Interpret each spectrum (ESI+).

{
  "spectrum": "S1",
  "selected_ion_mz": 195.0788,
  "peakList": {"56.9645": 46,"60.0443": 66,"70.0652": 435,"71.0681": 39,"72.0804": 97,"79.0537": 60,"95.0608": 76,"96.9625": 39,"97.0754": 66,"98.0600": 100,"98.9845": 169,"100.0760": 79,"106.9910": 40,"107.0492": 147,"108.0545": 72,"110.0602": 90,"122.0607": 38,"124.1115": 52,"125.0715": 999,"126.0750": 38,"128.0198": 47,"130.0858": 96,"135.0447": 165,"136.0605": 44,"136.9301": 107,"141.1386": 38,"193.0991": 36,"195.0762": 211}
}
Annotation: Likely formula C9H10N2O3 ([M+H]+, ion C9H11N2O3+). Confidence 0.81. Observed at 6.0 min.
Assigned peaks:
m/z 60.0443 C2H6NO+
m/z 70.0652 C4H8N+
m/z 79.0537 C6H7+
m/z 95.0608 C5H7N2+
m/z 97.0754 C5H9N2+
m/z 98.0600 C5H8NO+
m/z 107.0492 C7H7O+
m/z 110.0602 C6H8NO+
m/z 125.0715 C6H9N2O+
m/z 135.0447 C8H7O2+
m/z 195.0762 C9H11N2O3+ precursor

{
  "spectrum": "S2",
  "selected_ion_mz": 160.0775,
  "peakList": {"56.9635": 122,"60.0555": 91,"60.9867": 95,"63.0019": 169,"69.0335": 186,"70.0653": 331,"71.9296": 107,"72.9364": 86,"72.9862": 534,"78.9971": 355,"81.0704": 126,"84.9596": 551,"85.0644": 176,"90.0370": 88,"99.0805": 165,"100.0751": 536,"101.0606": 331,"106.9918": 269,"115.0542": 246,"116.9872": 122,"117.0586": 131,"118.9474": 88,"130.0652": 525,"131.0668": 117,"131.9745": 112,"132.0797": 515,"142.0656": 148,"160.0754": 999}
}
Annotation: Likely formula C10H9NO ([M+H]+, ion C10H10NO+). Observed at 6.1 min.

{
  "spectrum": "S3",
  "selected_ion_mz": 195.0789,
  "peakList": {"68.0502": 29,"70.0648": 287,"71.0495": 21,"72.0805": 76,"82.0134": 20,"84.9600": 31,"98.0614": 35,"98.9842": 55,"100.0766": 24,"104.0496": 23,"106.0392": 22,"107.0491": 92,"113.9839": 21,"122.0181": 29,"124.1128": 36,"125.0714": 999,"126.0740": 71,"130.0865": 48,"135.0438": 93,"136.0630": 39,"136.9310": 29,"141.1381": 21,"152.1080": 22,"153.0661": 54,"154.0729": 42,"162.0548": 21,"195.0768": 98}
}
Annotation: Likely formula C9H10N2O3 ([M+H]+, ion C9H11N2O3+). Confidence 0.82. Observed at 6.0 min.
Assigned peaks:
m/z 70.0648 C4H8N+
m/z 107.0491 C7H7O+
m/z 125.0714 C6H9N2O+
m/z 135.0438 C8H7O2+
m/z 153.0661 C7H9N2O2+
m/z 195.0768 C9H11N2O3+ precursor

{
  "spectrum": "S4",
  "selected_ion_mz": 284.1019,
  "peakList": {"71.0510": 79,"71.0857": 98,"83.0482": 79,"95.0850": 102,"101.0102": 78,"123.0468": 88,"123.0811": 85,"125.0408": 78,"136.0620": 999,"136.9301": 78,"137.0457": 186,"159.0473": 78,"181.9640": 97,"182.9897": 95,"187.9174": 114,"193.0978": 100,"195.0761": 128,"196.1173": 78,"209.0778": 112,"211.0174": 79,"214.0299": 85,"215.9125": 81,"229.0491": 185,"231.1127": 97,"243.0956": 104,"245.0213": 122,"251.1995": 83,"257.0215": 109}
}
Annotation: Low-mass fragments fit 123.0811 C8H11O+, 95.0850 C7H11+, 71.0857 C5H11+. Formula: undetermined. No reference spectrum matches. Observed at 6.4 min.

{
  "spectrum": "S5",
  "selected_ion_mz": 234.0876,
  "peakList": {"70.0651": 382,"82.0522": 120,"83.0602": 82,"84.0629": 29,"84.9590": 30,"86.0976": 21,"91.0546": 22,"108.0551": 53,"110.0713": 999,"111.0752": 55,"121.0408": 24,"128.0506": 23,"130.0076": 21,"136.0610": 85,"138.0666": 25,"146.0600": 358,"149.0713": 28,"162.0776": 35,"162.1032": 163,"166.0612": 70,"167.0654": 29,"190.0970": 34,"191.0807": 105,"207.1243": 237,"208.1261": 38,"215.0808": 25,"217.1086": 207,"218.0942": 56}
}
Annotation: Likely formula C9H13N3O3 ([M+Na]+, ion C9H13N3NaO3+). Another ion of the same compound would help confirm this. Confidence 0.85. Observed at 6.1 min.
Assigned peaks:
m/z 70.0651 C4H8N+
m/z 83.0602 C4H7N2+
m/z 108.0551 C5H6N3+
m/z 110.0713 C5H8N3+
m/z 146.0600 C9H8NO+
m/z 166.0612 C7H8N3O2+

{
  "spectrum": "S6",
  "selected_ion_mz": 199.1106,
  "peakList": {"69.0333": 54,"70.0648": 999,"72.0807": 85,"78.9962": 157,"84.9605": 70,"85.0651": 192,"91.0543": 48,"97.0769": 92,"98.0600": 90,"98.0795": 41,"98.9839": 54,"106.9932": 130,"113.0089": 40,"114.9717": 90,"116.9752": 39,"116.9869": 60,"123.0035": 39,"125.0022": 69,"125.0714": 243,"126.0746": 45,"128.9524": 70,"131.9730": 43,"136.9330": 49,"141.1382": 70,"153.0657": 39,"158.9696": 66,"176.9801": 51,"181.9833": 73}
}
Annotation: Tentative composition C9H15N2O3+. Confidence 0.60. Observed at 6.4 min.
Assigned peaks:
m/z 69.0333 C4H5O+
m/z 70.0648 C4H8N+
m/z 72.0807 C4H10N+
m/z 85.0651 C5H9O+
m/z 91.0543 C7H7+
m/z 97.0769 C5H9N2+
m/z 98.0600 C5H8NO+
m/z 125.0714 C6H9N2O+

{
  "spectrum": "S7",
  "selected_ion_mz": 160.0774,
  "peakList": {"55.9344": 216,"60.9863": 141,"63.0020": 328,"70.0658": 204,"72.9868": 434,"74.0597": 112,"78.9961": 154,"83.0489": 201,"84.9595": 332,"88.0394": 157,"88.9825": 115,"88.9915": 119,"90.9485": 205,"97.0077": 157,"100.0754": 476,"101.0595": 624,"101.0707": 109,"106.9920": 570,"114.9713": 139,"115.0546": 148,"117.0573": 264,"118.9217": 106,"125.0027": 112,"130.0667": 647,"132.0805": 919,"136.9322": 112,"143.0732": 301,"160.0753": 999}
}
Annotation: Likely formula C10H9NO ([M+H]+, ion C10H10NO+). Observed at 6.1 min.

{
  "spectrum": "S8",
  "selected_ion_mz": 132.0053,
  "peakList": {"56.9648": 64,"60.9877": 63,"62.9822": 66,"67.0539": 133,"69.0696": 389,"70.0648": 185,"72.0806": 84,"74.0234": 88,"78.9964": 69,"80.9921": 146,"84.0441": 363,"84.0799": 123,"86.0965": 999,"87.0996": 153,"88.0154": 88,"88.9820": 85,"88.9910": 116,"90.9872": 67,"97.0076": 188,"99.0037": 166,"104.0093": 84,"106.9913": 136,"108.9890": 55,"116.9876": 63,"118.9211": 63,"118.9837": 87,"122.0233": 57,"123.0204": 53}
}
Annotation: Formula: undetermined. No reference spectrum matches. Observed at 6.1 min.

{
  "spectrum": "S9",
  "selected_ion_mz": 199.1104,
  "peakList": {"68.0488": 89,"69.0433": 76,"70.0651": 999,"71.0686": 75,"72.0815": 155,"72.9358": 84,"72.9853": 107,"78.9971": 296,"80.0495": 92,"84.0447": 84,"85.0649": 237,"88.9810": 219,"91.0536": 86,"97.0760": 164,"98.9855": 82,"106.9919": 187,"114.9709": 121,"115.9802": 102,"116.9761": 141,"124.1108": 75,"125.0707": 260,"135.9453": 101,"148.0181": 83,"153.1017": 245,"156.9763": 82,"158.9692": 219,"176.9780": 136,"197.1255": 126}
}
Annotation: Likely formula C9H14N2O3 ([M+H]+, ion C9H15N2O3+). Confidence 0.82. Observed at 6.3 min.
Assigned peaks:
m/z 68.0488 C4H6N+
m/z 70.0651 C4H8N+
m/z 72.0815 C4H10N+
m/z 80.0495 C5H6N+
m/z 84.0447 C4H6NO+
m/z 85.0649 C5H9O+
m/z 91.0536 C7H7+
m/z 97.0760 C5H9N2+
m/z 125.0707 C6H9N2O+
m/z 153.1017 C8H13N2O+

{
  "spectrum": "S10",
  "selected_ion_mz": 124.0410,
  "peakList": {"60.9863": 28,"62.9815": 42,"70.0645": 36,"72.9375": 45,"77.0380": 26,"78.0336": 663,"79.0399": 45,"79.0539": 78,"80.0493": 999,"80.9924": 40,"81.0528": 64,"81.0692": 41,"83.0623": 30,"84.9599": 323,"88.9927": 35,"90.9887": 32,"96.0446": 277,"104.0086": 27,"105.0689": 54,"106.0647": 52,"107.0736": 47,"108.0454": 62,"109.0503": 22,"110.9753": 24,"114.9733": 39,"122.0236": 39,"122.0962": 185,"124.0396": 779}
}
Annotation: Likely formula C6H5NO2 ([M+H]+, ion C6H6NO2+). Confidence 0.90. Observed at 6.3 min.
Assigned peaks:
m/z 78.0336 C5H4N+
m/z 80.0493 C5H6N+
m/z 96.0446 C5H6NO+
m/z 124.0396 C6H6NO2+ precursor

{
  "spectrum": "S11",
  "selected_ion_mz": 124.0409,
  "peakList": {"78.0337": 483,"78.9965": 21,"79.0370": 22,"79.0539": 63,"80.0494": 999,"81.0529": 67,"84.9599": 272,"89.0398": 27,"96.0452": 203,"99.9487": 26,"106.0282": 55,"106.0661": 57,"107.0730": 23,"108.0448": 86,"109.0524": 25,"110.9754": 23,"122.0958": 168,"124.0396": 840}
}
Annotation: Likely formula C6H5NO2 ([M+H]+, ion C6H6NO2+). Confidence 0.75. Observed at 6.3 min.
Possible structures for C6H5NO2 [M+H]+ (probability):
nicotinic acid, O=C(O)c1cccnc1: 0.18
not listed: 0.82
Assigned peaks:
m/z 78.0337 C5H4N+
m/z 80.0494 C5H6N+
m/z 96.0452 C5H6NO+
m/z 106.0282 C6H4NO+
m/z 124.0396 C6H6NO2+ precursor

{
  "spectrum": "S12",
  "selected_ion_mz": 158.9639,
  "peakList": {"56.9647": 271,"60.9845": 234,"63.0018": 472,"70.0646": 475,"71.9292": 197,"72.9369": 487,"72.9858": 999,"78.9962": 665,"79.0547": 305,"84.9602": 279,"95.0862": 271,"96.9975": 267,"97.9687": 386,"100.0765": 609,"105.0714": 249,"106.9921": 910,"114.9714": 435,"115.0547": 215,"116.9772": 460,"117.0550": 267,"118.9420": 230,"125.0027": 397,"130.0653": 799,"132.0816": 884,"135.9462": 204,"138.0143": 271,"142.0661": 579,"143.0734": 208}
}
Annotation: Reads as inorganic or metal-containing ion. This scan alone may not settle the call. Confidence 0.58. Observed at 6.4 min.

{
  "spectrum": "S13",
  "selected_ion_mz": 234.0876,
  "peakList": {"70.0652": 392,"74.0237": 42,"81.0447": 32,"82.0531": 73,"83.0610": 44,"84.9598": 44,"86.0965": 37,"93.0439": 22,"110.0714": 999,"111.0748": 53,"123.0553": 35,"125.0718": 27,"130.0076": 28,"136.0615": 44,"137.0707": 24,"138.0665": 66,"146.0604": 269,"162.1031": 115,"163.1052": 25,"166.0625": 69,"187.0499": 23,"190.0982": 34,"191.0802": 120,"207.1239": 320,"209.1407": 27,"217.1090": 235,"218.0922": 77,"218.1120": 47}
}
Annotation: Likely formula C9H13N3O3 ([M+Na]+, ion C9H13N3NaO3+). Class: Carboxylic acids and derivatives. Another ion of the same compound would help confirm this. Confidence 0.85. Observed at 6.1 min.
Assigned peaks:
m/z 70.0652 C4H8N+
m/z 74.0237 C2H4NO2+
m/z 83.0610 C4H7N2+
m/z 110.0714 C5H8N3+
m/z 138.0665 C6H8N3O+
m/z 146.0604 C9H8NO+
m/z 191.0802 C8H12N2NaO2+

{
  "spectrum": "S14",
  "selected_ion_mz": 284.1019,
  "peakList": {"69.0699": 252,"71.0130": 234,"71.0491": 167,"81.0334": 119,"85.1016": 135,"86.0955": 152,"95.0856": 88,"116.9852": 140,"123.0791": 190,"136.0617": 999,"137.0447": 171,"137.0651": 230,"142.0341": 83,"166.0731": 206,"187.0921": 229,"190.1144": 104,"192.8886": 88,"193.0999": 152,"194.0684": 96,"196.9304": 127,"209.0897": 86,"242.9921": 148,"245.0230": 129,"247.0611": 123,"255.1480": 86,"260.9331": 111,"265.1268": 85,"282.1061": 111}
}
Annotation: Tentative composition C10H14N5O5+. Confidence 0.68. Observed at 6.3 min.
Possible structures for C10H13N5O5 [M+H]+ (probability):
2-(6-aminopurin-9-yl)-5-(dihydroxymethyl)oxolane-3,4-diol, Nc1ncnc2c1ncn2C1OC(C(O)O)C(O)C1O: 0.12
2-(6-aminopurin-9-yl)-5-(hydroperoxymethyl)oxolane-3,4-diol, Nc1ncnc2c1ncn2C1OC(COO)C(O)C1O: 0.03
2-(6-aminopurin-9-yl)-5-(hydroxymethyl)oxolane-2,3,4-triol, Nc1ncnc2c1ncn2C1(O)OC(CO)C(O)C1O: 0.03
not listed: 0.82
Assigned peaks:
m/z 69.0699 C5H9+
m/z 71.0130 C3H3O2+
m/z 71.0491 C4H7O+
m/z 81.0334 C5H5O+
m/z 95.0856 C7H11+
m/z 123.0791 C6H9N3+•
m/z 137.0447 C4H9O5+
m/z 166.0731 C6H8N5O+
m/z 194.0684 C7H8N5O2+

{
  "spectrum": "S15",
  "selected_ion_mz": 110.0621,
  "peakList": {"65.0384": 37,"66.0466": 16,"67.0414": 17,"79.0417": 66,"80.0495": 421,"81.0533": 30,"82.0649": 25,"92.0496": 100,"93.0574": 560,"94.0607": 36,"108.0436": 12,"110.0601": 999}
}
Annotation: Likely 3-pyridinemethanol, OCc1cccnc1 or a close isomer (C6H7NO, [M+H]+). Class: Pyridines and derivatives. Confidence 0.79. Observed at 6.2 min.
Possible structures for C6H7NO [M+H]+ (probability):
3-pyridinemethanol, OCc1cccnc1: 0.50
pyridin-1-ium-1-ylmethanolate, [O-]C[n+]1ccccc1: 0.04
not listed: 0.46
Assigned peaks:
m/z 65.0384 C5H5+
m/z 79.0417 C5H5N+•
m/z 80.0495 C5H6N+
m/z 82.0649 C5H8N+
m/z 92.0496 C6H6N+
m/z 93.0574 C6H7N+•
m/z 110.0601 C6H8NO+ precursor

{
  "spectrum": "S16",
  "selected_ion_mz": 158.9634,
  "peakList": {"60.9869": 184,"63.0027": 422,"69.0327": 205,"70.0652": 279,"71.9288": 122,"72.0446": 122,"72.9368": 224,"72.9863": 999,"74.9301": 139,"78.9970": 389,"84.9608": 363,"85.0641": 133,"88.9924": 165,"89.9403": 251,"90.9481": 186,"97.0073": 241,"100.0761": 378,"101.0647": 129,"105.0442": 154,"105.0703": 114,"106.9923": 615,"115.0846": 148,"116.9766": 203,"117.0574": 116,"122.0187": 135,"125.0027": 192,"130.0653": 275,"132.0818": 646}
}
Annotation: Reads as inorganic or metal-containing ion. This scan alone may not settle the call. Confidence 0.70. Observed at 6.4 min.

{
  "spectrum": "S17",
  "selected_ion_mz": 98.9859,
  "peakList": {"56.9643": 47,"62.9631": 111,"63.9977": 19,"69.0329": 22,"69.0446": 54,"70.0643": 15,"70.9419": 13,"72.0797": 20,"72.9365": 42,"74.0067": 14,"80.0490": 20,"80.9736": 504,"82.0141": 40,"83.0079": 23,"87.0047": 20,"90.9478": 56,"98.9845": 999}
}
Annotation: Reads as inorganic or metal-containing ion. Confidence 0.80. Observed at 6.4 min.

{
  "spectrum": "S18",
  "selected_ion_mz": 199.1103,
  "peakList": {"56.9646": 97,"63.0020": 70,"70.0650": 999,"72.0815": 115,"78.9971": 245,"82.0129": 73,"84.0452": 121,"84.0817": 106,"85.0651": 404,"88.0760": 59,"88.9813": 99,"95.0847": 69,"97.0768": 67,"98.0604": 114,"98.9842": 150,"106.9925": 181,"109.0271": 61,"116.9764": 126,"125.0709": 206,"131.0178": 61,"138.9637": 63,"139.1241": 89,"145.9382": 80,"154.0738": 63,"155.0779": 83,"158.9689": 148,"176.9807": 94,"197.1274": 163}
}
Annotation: Likely formula C9H14N2O3 ([M+H]+, ion C9H15N2O3+). Confidence 0.86. Observed at 6.3 min.
Assigned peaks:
m/z 70.0650 C4H8N+
m/z 72.0815 C4H10N+
m/z 84.0452 C4H6NO+
m/z 84.0817 C5H10N+
m/z 85.0651 C5H9O+
m/z 88.0760 C4H10NO+
m/z 95.0847 C7H11+
m/z 97.0768 C5H9N2+
m/z 98.0604 C5H8NO+
m/z 125.0709 C6H9N2O+

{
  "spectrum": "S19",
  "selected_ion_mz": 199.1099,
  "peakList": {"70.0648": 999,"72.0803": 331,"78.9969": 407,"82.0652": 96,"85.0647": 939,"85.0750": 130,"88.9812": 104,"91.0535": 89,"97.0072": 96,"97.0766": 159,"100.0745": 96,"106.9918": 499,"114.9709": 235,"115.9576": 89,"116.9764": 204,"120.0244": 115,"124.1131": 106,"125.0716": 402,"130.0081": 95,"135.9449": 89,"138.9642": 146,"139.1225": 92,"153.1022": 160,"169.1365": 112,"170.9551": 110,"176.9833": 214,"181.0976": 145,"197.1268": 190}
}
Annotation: Likely formula C9H14N2O3 ([M+H]+, ion C9H15N2O3+). Confidence 0.83. Observed at 6.3 min.
Assigned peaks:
m/z 70.0648 C4H8N+
m/z 72.0803 C4H10N+
m/z 82.0652 C5H8N+
m/z 85.0647 C5H9O+
m/z 85.0750 C4H9N2+
m/z 91.0535 C7H7+
m/z 97.0766 C5H9N2+
m/z 124.1131 C8H14N+
m/z 125.0716 C6H9N2O+
m/z 153.1022 C8H13N2O+
m/z 181.0976 C9H13N2O2+

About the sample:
Organism or sample type: Nocardia
Mass spectrometer: maXis
Preparation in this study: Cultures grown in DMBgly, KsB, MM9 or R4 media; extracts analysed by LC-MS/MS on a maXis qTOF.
Strain: IFM0406
Medium: MM9
Study: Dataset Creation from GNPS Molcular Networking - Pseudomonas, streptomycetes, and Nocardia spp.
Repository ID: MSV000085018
